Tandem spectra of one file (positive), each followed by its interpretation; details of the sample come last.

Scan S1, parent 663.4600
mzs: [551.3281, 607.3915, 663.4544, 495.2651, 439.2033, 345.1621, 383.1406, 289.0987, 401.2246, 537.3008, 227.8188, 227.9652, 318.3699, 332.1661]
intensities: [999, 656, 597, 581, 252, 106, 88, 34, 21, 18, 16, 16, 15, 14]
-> Likely Tris(2,4-di-tert-butylphenyl)phosphate, CC(C)(C)c1ccc(OP(=O)(Oc2ccc(C(C)(C)C)cc2C(C)(C)C)Oc2ccc(C(C)(C)C)cc2C(C)(C)C)c(C(C)(C)C)c1 or a close isomer (C42H63O4P, [M+H]+). Likely class: Organic phosphoric acids and derivatives. Estimated probability 0.74. Observed at 5.9 min.
Assigned peaks: 383.1406: C22H24O4P+ | 439.2033: C26H32O4P+ | 495.2651: C30H40O4P+ (C12H24 lost) | 551.3281: C34H48O4P+ (C8H16 lost) | 607.3915: C38H56O4P+ (C4H8 lost) | 663.4544: C42H64O4P+ precursor
Structure candidates for C42H63O4P [M+H]+, most likely first: Tris(2,4-di-tert-butylphenyl)phosphate, CC(C)(C)c1ccc(OP(=O)(Oc2ccc(C(C)(C)C)cc2C(C)(C)C)Oc2ccc(C(C)(C)C)cc2C(C)(C)C)c(C(C)(C)C)c1: 0.45 | tris(3,5-ditert-butylphenyl) phosphate, CC(C)(C)c1cc(OP(=O)(Oc2cc(C(C)(C)C)cc(C(C)(C)C)c2)Oc2cc(C(C)(C)C)cc(C(C)(C)C)c2)cc(C(C)(C)C)c1: 0.04 | not listed: 0.51

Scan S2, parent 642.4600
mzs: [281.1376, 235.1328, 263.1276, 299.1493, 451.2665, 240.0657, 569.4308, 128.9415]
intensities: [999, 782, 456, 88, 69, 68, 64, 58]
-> Ion formula probably C35H64NO9+. Another ion of the same compound would help confirm this. Estimated probability 0.65. Observed at 5.9 min.
Assigned peaks: 235.1328: C14H19O3+ | 240.0657: C14H10NO3+ | 263.1276: C15H19O4+ | 281.1376: C15H21O5+ | 299.1493: C15H23O6+

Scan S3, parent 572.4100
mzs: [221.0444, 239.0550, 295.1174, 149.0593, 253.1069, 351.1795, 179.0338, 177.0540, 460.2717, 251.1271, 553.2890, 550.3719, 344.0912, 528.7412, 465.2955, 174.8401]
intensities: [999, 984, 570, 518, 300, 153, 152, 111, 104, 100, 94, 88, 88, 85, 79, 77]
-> Candidate ion formulas, none certain: C31H59NO6P+, score 0.16. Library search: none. Observed at 5.9 min.

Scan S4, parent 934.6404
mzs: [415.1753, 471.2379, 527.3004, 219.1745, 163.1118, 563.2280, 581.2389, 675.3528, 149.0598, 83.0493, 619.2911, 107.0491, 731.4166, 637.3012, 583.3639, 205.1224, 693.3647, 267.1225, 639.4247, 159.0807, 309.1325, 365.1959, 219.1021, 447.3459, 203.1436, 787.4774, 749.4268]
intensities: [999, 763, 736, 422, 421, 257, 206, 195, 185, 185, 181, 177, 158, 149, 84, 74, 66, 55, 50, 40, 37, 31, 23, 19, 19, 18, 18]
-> Likely CC(C)(C)c1cc(CCC(=O)OCC(CO)(COC(=O)CCc2cc(C(C)(C)C)c(O)c(C(C)(C)C)c2)COC(=O)CCc2cc(C(C)(C)C)c(O)c(C(C)(C)C)c2)cc(C(C)(C)C)c1O (C56H84O10, [M+NH4]+). Estimated probability 0.75. Observed at 6.0 min.
Assigned peaks: 83.0493: C5H7O+ | 107.0491: C7H7O+ hydroxybenzyl | 149.0598: C9H9O2+ | 163.1118: C11H15O+ | 205.1224: C13H17O2+ | 219.1745: C15H23O+ (*Cc1cc(C(C)(C)C)c(O)c(C(C)(C)C)c1) | 267.1225: C14H19O5+ | 415.1753: C23H27O7+ | 471.2379: C27H35O7+ | 527.3004: C31H43O7+ | 581.2389: C32H37O10+ | 583.3639: C35H51O7+ | 637.3012: C36H45O10+ | 639.4247: C39H59O7+ | 693.3647: C40H53O10+
Structure candidates for C56H84O10 [M+NH4]+, most likely first: CC(C)(C)c1cc(CCC(=O)OCC(CO)(COC(=O)CCc2cc(C(C)(C)C)c(O)c(C(C)(C)C)c2)COC(=O)CCc2cc(C(C)(C)C)c(O)c(C(C)(C)C)c2)cc(C(C)(C)C)c1O: 0.75 | not listed: 0.25

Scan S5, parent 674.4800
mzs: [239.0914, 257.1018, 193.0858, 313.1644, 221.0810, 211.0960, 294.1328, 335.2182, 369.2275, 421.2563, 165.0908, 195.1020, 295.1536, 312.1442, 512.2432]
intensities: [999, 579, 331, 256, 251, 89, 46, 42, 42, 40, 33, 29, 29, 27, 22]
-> Candidate ion formulas, none certain: C36H69NO8P+, score 0.12. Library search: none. Observed at 6.0 min.

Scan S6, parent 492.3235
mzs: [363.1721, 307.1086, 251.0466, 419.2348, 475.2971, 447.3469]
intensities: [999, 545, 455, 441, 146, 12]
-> Tentatively bis(2,4-ditert-butylphenyl) hydrogen phosphate, CC(C)(C)c1ccc(OP(=O)(O)Oc2ccc(C(C)(C)C)cc2C(C)(C)C)c(C(C)(C)C)c1 (C28H43O4P, [M+NH4]+). Likely class: Organic phosphoric acids and derivatives. Estimated probability 0.64. Observed at 6.0 min.
Assigned peaks: 251.0466: C12H12O4P+ | 307.1086: C16H20O4P+ (C12H27N lost) | 363.1721: C20H28O4P+ (C8H19N lost) | 419.2348: C24H36O4P+ (C4H11N lost) | 475.2971: C28H44O4P+ (NH3 lost)
Structure candidates for C28H43O4P [M+NH4]+, most likely first: bis(2,4-ditert-butylphenyl) hydrogen phosphate, CC(C)(C)c1ccc(OP(=O)(O)Oc2ccc(C(C)(C)C)cc2C(C)(C)C)c(C(C)(C)C)c1: 0.64 | bis(2,6-ditert-butylphenyl) hydrogen phosphate, CC(C)(C)c1cccc(C(C)(C)C)c1OP(=O)(O)Oc1c(C(C)(C)C)cccc1C(C)(C)C: 0.04 | bis(3,5-ditert-butylphenyl) hydrogen phosphate, CC(C)(C)c1cc(OP(=O)(O)Oc2cc(C(C)(C)C)cc(C(C)(C)C)c2)cc(C(C)(C)C)c1: 0.03 | not listed: 0.29

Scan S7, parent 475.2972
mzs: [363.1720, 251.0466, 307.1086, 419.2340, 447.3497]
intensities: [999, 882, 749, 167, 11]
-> Tentatively bis(2,4-ditert-butylphenyl) hydrogen phosphate, CC(C)(C)c1ccc(OP(=O)(O)Oc2ccc(C(C)(C)C)cc2C(C)(C)C)c(C(C)(C)C)c1 (C28H43O4P, [M+H]+). Likely class: Organic phosphoric acids and derivatives. Estimated probability 0.59. Observed at 6.0 min.
Assigned peaks: 251.0466: C12H12O4P+ | 307.1086: C16H20O4P+ (C12H24 lost) | 363.1720: C20H28O4P+ (C8H16 lost) | 419.2340: C24H36O4P+ (C4H8 lost)
Structure candidates for C28H43O4P [M+H]+, most likely first: bis(2,4-ditert-butylphenyl) hydrogen phosphate, CC(C)(C)c1ccc(OP(=O)(O)Oc2ccc(C(C)(C)C)cc2C(C)(C)C)c(C(C)(C)C)c1: 0.59 | not listed: 0.41

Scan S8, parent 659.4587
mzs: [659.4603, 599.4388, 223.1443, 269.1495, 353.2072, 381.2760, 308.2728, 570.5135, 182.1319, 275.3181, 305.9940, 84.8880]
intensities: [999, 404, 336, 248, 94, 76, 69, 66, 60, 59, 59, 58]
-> Likely formula C36H64N2O7 ([M+Na]+, ion C36H64N2NaO7+). This scan alone may not settle the call. Estimated probability 0.82. Observed at 6.0 min.
Assigned peaks: 599.4388: C34H60N2NaO5+ (C2H4O2 lost) | 659.4603: C36H64N2NaO7+ precursor

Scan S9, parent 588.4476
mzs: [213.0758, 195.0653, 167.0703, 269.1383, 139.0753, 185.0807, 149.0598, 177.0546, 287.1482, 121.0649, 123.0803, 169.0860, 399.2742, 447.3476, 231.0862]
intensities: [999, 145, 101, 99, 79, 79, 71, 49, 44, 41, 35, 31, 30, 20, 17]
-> Likely formula C32H58O8 ([M+NH4]+, ion C32H62NO8+). Likely class: Carboxylic acids and derivatives. Estimated probability 0.88. Observed at 6.0 min.
Assigned peaks: 121.0649: C8H9O+ | 139.0753: C8H11O2+ | 149.0598: C9H9O2+ | 167.0703: C9H11O3+ | 177.0546: C10H9O3+ | 185.0807: C9H13O4+ | 195.0653: C10H11O4+ | 213.0758: C10H13O5+ | 269.1383: C14H21O5+ | 287.1482: C14H23O6+
Structure candidates for C32H58O8 [M+NH4]+, most likely first: tris(2-ethylhexyl) 2-acetyloxypropane-1,2,3-tricarboxylate, CCCCC(CC)COC(=O)CC(CC(=O)OCC(CC)CCCC)(OC(C)=O)C(=O)OCC(CC)CCCC: 0.27 | not listed: 0.73

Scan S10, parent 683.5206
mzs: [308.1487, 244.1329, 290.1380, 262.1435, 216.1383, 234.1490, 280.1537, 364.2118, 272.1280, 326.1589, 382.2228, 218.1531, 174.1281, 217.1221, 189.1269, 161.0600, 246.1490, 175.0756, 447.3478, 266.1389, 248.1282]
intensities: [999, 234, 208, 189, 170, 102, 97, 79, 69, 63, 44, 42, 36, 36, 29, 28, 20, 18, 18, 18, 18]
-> Ion formula probably C38H71N2O8+. Estimated probability 0.58. Observed at 6.1 min.
Assigned peaks: 216.1383: C14H18NO+ | 218.1531: C14H20NO+ | 234.1490: C14H20NO2+ | 244.1329: C15H18NO2+ | 262.1435: C15H20NO3+ | 272.1280: C16H18NO3+ | 280.1537: C15H22NO4+ | 290.1380: C16H20NO4+ | 308.1487: C16H22NO5+ | 326.1589: C16H24NO6+ | 364.2118: C20H30NO5+ | 382.2228: C20H32NO6+

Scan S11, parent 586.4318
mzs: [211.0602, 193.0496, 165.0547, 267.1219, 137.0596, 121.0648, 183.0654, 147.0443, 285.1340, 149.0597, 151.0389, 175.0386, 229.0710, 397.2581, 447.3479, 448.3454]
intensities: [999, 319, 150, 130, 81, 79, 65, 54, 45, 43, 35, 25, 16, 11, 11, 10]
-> Ion formula probably C32H60NO8+. Estimated probability 0.62. Observed at 6.1 min.
Assigned peaks: 121.0648: C8H9O+ | 137.0596: C8H9O2+ | 147.0443: C9H7O2+ | 149.0597: C9H9O2+ | 165.0547: C9H9O3+ | 183.0654: C9H11O4+ | 193.0496: C10H9O4+ | 211.0602: C10H11O5+ | 267.1219: C14H19O5+ | 285.1340: C14H21O6+

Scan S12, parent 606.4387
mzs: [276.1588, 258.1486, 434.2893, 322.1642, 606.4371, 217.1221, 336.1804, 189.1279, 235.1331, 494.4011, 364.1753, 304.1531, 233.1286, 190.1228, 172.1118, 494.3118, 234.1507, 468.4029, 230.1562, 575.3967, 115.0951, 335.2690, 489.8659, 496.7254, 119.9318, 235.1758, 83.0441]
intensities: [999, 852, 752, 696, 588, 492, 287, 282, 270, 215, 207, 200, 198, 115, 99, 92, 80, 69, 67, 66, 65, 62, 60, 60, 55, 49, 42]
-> Candidate ion formulas, none certain: C35H60NO7+, score 0.56. Assuming C35H60NO7+: peaks explained: 575.3967 C34H55O7+, 494.4011 C33H52NO2+, 494.3118 C27H44NO7+, 468.4029 C28H54NO4+, 434.2893 C25H40NO5+, 364.1753 C19H26NO6+, 336.1804 C18H26NO5+, 322.1642 C17H24NO5+, 304.1531 C17H22NO4+, 276.1588 C16H22NO3+, 258.1486 C16H20NO2+, 235.1331 C14H19O3+, 217.1221 C14H17O2+, 190.1228 C12H16NO+, 189.1279 C13H17O+, 172.1118 C12H14N+. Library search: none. Observed at 6.1 min.

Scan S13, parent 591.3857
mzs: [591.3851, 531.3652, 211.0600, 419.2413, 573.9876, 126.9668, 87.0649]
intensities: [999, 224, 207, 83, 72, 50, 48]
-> Likely formula C32H56O8 ([M+Na]+, ion C32H56NaO8+). Likely class: Carboxylic acids and derivatives. Estimated probability 0.83. Observed at 6.1 min.
Assigned peaks: 211.0600: C10H11O5+ | 419.2413: C22H36NaO6+ (C10H20O2 lost) | 531.3652: C30H52NaO6+ (C2H4O2 lost) | 591.3851: C32H56NaO8+ precursor

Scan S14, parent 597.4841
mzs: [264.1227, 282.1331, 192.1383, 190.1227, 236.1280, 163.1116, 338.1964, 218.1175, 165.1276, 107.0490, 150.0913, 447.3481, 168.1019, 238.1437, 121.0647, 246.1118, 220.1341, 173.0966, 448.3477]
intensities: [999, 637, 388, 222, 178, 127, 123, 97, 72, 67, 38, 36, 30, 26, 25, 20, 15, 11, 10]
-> Ion formula probably C34H65N2O6+. Another ion of the same compound would help confirm this. Estimated probability 0.69. Observed at 6.1 min.
Assigned peaks: 107.0490: C7H7O+ | 163.1116: C11H15O+ | 165.1276: C11H17O+ | 190.1227: C12H16NO+ | 192.1383: C12H18NO+ | 218.1175: C13H16NO2+ | 236.1280: C13H18NO3+ | 264.1227: C14H18NO4+ | 282.1331: C14H20NO5+

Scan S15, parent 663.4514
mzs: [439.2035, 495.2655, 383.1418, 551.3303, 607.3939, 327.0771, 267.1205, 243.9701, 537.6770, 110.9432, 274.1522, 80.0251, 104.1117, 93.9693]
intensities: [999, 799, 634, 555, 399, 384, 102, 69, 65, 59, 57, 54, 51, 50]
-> Likely Tris(2,4-di-tert-butylphenyl)phosphate, CC(C)(C)c1ccc(OP(=O)(Oc2ccc(C(C)(C)C)cc2C(C)(C)C)Oc2ccc(C(C)(C)C)cc2C(C)(C)C)c(C(C)(C)C)c1 or a close isomer (C42H63O4P, [M+H]+). Likely class: Organic phosphoric acids and derivatives. Estimated probability 0.77. Observed at 6.1 min.
Assigned peaks: 327.0771: C18H16O4P+ | 383.1418: C22H24O4P+ | 439.2035: C26H32O4P+ | 495.2655: C30H40O4P+ (C12H24 lost) | 551.3303: C34H48O4P+ (C8H16 lost) | 607.3939: C38H56O4P+ (C4H8 lost)
Structure candidates for C42H63O4P [M+H]+, most likely first: Tris(2,4-di-tert-butylphenyl)phosphate, CC(C)(C)c1ccc(OP(=O)(Oc2ccc(C(C)(C)C)cc2C(C)(C)C)Oc2ccc(C(C)(C)C)cc2C(C)(C)C)c(C(C)(C)C)c1: 0.40 | tris(3,5-ditert-butylphenyl) phosphate, CC(C)(C)c1cc(OP(=O)(Oc2cc(C(C)(C)C)cc(C(C)(C)C)c2)Oc2cc(C(C)(C)C)cc(C(C)(C)C)c2)cc(C(C)(C)C)c1: 0.05 | tris[2-(2,4,4-trimethylpentan-2-yl)phenyl] phosphate, CC(C)(C)CC(C)(C)c1ccccc1OP(=O)(Oc1ccccc1C(C)(C)CC(C)(C)C)Oc1ccccc1C(C)(C)CC(C)(C)C: 0.05 | not listed: 0.50

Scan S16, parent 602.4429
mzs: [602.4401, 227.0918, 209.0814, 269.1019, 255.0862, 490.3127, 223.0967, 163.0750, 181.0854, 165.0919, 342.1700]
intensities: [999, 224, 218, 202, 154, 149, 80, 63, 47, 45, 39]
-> Ion formula probably C34H61NNaO6+. This scan alone may not settle the call. Estimated probability 0.67. Observed at 6.2 min.
Assigned peaks: 163.0750: C10H11O2+ | 165.0919: C10H13O2+ | 181.0854: C10H13O3+ | 209.0814: C11H13O4+ | 223.0967: C12H15O4+ | 227.0918: C11H15O5+ | 255.0862: C12H15O6+ | 269.1019: C13H17O6+ | 490.3127: C26H45NNaO6+ (C8H16 lost) | 602.4401: C34H61NNaO6+ precursor

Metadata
Acquired on: Q-Exactive
Run type: blank
Study: Corn Time Laps II
Tags: plant microbe interaction, non-targted metabolomics
